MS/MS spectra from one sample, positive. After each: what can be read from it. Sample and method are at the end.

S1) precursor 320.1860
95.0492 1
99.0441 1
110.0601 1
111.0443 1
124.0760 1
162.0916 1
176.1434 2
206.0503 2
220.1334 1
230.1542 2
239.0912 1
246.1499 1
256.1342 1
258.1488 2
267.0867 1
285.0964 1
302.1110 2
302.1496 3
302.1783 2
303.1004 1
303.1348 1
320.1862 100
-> Ion formula probably C18H26NO4+. Confidence 0.54. Retention time: 43 s.

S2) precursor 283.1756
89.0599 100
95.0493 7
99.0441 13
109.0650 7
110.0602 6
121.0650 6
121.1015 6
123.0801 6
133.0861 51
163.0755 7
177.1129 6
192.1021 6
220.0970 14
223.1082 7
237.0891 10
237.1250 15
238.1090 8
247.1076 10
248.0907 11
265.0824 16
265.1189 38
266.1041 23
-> Low-mass fragments fit 133.0861 C6H13O3+, 110.0602 C6H8NO+, 89.0599 C4H9O2+. No formula scored well. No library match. Retention time: 43 s.

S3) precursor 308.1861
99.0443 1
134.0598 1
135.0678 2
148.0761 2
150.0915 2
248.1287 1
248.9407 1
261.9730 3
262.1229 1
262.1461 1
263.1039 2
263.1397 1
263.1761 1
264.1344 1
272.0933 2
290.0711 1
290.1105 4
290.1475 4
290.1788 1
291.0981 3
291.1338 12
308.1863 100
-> Ion formula probably C17H26NO4+. This scan alone may not settle the call. Retention time: 44 s.

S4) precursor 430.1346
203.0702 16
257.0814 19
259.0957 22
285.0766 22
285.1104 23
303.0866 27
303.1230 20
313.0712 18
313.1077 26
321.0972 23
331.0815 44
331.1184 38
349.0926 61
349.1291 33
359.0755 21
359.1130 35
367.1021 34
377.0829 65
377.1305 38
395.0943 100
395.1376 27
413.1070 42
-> C18H24NO11+; most likely C18H20O11 as [M+NH4]+. No structure assigned. Confidence 0.93. Retention time: 45 s.

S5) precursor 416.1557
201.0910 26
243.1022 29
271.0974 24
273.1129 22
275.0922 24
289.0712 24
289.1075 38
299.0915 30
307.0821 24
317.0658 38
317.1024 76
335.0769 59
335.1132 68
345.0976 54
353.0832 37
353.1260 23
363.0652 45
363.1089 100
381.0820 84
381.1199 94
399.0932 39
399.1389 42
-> Precursor loses H2O + NH3 to 381.1199. C18H26NO10+; most likely C18H22O10 as [M+NH4]+. No structure assigned. Confidence 0.98. Retention time: 45 s.

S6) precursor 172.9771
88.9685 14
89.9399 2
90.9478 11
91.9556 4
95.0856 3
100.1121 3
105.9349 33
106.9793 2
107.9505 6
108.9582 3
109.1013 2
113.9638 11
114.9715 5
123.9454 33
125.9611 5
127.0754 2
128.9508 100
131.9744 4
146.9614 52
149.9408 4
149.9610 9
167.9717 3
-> Reads as inorganic or metal-containing ion. Confidence 0.80. Retention time: 51 s.

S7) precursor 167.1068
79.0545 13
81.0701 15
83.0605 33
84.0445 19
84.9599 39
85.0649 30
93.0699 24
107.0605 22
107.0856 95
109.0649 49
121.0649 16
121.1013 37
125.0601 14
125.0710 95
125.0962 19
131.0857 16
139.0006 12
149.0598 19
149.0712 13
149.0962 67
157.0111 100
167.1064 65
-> Precursor loses H2O to 149.0962, C2H2O to 125.0962, CH2O2 to 121.1013, C2H4O2 to 107.0856. C10H15O2+; most likely C10H14O2 as [M+H]+. No structure assigned. Confidence 0.77. Retention time: 51 s.

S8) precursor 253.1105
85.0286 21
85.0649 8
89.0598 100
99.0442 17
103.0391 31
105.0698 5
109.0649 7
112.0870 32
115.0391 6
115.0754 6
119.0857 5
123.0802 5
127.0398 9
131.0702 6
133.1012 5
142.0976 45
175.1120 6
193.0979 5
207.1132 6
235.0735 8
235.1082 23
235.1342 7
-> Low-mass fragments fit 142.0976 C6H12N3O+, 112.0870 C5H10N3+, 103.0391 C4H7O3+, 89.0598 C4H9O2+, 85.0649 C5H9O+. No formula scored well. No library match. Retention time: 57 s.

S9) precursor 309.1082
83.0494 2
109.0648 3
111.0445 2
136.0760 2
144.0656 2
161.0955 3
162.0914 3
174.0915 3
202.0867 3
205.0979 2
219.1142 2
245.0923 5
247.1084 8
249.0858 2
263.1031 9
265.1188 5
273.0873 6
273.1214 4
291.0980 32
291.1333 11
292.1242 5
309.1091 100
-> Precursor loses H2O to 291.0980, 2 H2O to 273.0873, CH2O2 to 263.1031, CH2O2 + H2O to 245.0923. C14H17N2O6+; most likely C14H16N2O6 as [M+H]+. No structure assigned. Confidence 0.86. Retention time: 57 s.

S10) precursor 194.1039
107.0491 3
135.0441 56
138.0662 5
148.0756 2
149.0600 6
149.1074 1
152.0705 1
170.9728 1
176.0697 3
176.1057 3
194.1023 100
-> Low-mass fragments fit 138.0662 C6H8N3O+. No formula scored well. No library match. Retention time: 59 s.

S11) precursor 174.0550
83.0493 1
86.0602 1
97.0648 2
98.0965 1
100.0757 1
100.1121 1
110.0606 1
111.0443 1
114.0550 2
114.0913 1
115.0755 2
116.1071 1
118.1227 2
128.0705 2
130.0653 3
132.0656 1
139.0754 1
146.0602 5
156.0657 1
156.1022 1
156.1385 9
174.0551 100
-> Precursor loses CO to 146.0602, CO2 to 130.0653. C10H8NO2+; most likely C10H7NO2 as [M+H]+. No structure assigned. Retention time: 60 s.

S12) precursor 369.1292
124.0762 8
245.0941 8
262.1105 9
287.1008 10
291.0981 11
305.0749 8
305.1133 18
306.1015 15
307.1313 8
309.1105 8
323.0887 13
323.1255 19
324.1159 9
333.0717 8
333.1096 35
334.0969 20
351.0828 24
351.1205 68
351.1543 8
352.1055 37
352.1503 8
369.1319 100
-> Precursor loses C2H6O to 323.0887, CH2O2 + H2O to 305.1133. Low-mass fragments fit 124.0762 C7H10NO+. No formula scored well. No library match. Retention time: 60 s.

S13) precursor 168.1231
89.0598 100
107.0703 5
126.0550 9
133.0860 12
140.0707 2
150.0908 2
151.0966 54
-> Precursor loses NH3 to 151.0966, H2O + NH3 to 133.0860. [M+NH4]+ of C6H14O4, probably Triethylene glycol, OCCOCCOCCO. Class: Organooxygen compounds. Confidence 0.81. Retention time: 61 s.
Possible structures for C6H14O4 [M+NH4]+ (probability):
Triethylene glycol, OCCOCCOCCO (81%)
none of these (19%)

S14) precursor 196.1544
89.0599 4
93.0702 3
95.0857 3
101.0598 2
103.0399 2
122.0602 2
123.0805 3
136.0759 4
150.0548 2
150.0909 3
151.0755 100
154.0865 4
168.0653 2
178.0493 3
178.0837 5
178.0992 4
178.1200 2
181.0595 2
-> Ion formula probably C8H22NO4+. This scan alone may not settle the call. Much of the strong signal is not assigned to this ion. Retention time: 62 s.

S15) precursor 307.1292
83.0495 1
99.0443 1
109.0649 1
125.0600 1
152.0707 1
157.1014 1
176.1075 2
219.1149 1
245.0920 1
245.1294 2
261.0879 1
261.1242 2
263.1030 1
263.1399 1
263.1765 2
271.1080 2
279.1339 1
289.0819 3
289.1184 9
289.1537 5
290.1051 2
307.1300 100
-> Precursor loses H2O to 289.1184, 2 H2O to 271.1080, CH2O2 to 261.1242, C2H6O to 261.0879. C15H19N2O5+; most likely C15H18N2O5 as [M+H]+. No structure assigned. Confidence 0.77. Retention time: 63 s.

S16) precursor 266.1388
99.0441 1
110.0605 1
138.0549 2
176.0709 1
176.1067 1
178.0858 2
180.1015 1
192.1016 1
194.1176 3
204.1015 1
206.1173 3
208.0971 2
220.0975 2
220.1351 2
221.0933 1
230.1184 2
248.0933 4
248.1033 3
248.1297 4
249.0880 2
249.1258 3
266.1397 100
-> Precursor loses 2 H2O to 230.1184, C2H6O to 220.0975, C2H4O2 to 206.1173. Ion formula probably C14H20NO4+. Confidence 0.72. Retention time: 64 s.

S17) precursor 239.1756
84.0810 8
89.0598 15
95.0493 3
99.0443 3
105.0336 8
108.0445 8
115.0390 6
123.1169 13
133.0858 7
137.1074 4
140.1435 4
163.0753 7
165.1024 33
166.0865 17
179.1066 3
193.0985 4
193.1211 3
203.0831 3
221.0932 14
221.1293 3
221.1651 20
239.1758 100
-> Precursor loses H2O to 221.1651. Ion formula probably C13H23N2O2+. Confidence 0.88. Retention time: 67 s.

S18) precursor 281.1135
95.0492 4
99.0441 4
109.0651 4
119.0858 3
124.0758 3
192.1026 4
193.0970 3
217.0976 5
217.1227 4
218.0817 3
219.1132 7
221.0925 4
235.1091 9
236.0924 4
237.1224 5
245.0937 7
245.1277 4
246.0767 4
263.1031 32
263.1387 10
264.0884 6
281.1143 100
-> Precursor loses H2O to 263.1031, CH2O2 to 235.1091, C2H4O2 to 221.0925, CH2O2 + H2O to 217.0976. Composition C13H17N2O5+; not identified further. This scan alone may not settle the call. Confidence 0.98. Retention time: 67 s.

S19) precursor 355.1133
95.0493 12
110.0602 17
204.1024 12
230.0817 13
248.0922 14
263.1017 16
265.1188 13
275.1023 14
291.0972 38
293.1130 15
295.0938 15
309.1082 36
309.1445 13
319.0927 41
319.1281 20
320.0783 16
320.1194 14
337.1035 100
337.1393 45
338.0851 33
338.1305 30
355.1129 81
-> Precursor loses H2O to 337.1035, 2 H2O to 319.0927, CH2O2 to 309.1082, CH2O2 + H2O to 291.0972. C15H19N2O8+; most likely C15H18N2O8 as [M+H]+. No structure assigned. Confidence 0.86. Retention time: 68 s.

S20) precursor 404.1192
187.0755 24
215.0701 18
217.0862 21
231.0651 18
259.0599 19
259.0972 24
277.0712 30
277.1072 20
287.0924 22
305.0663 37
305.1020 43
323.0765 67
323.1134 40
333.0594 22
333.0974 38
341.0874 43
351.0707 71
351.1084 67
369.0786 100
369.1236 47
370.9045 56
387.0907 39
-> C16H22NO11+; most likely C16H18O11 as [M+NH4]+. No structure assigned. Confidence 0.84. Retention time: 69 s.

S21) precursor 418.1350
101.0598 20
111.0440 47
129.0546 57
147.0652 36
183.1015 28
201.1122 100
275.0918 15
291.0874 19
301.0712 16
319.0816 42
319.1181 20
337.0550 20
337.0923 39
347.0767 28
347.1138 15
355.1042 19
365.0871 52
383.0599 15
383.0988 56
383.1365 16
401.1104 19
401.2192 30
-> Precursor loses H2O + NH3 to 383.0988. C17H24NO11+; most likely C17H20O11 as [M+NH4]+. No structure assigned. Confidence 0.88. Retention time: 69 s.

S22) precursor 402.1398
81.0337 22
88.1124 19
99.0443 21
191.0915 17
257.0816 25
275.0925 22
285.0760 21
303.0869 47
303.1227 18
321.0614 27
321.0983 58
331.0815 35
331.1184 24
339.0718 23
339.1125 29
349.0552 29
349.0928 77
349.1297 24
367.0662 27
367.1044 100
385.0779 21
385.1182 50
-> C17H24NO10+; most likely C17H20O10 as [M+NH4]+. No structure assigned. Confidence 0.94. Retention time: 70 s.

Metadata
Source given for the study: environmental samples
Acquired on: Q Exactive
Preparation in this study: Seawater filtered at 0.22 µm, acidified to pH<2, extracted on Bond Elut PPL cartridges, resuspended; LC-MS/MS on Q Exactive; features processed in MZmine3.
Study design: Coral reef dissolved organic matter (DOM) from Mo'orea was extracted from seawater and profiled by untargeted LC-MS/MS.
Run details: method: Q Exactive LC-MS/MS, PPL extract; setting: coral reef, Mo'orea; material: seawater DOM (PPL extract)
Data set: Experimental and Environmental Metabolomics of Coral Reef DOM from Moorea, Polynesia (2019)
